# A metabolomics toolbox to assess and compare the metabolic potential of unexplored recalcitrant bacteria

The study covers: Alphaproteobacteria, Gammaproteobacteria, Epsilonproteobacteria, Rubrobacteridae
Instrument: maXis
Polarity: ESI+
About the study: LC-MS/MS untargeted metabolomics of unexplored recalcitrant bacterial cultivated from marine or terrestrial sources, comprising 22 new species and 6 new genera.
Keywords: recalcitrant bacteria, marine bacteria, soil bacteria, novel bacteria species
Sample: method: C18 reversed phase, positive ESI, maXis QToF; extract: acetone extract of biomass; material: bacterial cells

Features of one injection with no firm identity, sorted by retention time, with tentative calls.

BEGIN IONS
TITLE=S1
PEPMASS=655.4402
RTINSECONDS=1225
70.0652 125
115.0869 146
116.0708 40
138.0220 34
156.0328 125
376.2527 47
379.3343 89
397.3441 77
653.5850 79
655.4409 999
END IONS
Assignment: Fragments with one fitting formula: 116.0708 C5H10NO2+, 115.0869 C5H11N2O+, 70.0652 C4H8N+. Possible markers: 70.0652 (proline immonium).

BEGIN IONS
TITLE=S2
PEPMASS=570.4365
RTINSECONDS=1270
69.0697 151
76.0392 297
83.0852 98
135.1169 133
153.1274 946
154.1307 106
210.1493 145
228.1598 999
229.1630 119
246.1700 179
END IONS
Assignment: Best ion formula, uncertain: C32H60NO7+. Estimated probability 0.54.
Peak formulas, by exact mass: 69.0697 C5H9+; 76.0392 C2H6NO2+; 83.0852 C6H11+; 135.1169 C10H15+; 153.1274 C10H17O+; 210.1493 C12H20NO2+; 228.1598 C12H22NO3+; 246.1700 C12H24NO4+

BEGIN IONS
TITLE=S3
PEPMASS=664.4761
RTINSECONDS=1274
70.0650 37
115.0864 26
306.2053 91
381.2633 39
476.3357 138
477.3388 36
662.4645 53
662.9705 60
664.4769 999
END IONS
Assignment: Fragments with one fitting formula: 115.0864 C5H11N2O+, 70.0650 C4H8N+. Possible markers: 70.0650 (proline immonium).
